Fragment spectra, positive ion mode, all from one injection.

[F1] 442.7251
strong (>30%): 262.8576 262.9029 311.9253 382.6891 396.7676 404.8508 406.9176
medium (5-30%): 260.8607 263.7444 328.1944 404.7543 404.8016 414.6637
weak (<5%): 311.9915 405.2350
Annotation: Likely inorganic or metal-containing ion. Estimated probability 0.65. tR 1.3 min.

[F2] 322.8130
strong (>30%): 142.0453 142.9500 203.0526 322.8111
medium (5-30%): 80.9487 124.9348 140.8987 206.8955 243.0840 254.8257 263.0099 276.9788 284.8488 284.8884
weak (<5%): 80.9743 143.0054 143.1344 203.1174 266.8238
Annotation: Likely inorganic or metal-containing ion. Estimated probability 0.65. tR 1.3 min.

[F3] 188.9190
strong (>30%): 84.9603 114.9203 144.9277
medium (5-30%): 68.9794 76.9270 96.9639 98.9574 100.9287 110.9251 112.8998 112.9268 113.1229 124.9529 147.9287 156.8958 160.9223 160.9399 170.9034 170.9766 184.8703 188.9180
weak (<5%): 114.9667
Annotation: Likely inorganic or metal-containing ion. Estimated probability 0.65. tR 1.0 min.

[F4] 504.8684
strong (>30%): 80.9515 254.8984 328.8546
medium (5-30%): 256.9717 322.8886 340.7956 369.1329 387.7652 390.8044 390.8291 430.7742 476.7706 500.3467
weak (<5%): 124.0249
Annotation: Likely inorganic or metal-containing ion. Estimated probability 0.65. tR 1.1 min.

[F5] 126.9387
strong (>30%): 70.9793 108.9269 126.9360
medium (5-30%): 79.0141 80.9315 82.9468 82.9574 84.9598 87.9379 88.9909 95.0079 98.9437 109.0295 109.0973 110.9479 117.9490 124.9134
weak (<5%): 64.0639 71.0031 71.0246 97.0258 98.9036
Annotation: Likely inorganic or metal-containing ion. Estimated probability 0.65. tR 1.0 min.

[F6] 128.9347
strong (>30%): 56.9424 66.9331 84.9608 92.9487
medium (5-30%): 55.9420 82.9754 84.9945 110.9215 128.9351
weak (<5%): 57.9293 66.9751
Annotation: Likely inorganic or metal-containing ion. Estimated probability 0.65. tR 1.1 min.

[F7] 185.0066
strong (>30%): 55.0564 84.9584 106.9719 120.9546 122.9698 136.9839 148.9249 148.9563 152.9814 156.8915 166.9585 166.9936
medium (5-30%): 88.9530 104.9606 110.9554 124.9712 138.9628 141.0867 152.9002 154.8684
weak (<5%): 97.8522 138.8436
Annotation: Likely inorganic or metal-containing ion. Estimated probability 0.80. tR 0.8 min.

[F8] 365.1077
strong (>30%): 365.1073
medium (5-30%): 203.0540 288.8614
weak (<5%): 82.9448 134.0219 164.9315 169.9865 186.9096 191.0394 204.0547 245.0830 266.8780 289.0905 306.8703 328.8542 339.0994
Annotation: Precursor loses C6H10O5 to 203.0540. C12H22NaO11+; most likely C12H22O11 as [M+Na]+. No structure assigned. tR 1.3 min.

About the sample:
Source: Mus musculus
Mass spectrometer: 6545 Q-TOF LC/MS
This injection: treatment: sham (no EV treatment); extract: chloroform-methanol-water (1:3:1); health: ARDS model; latitude and longitude as deposited: 40.00 N, 83.02 W; material: bronchoalveolar lavage fluid
Dataset: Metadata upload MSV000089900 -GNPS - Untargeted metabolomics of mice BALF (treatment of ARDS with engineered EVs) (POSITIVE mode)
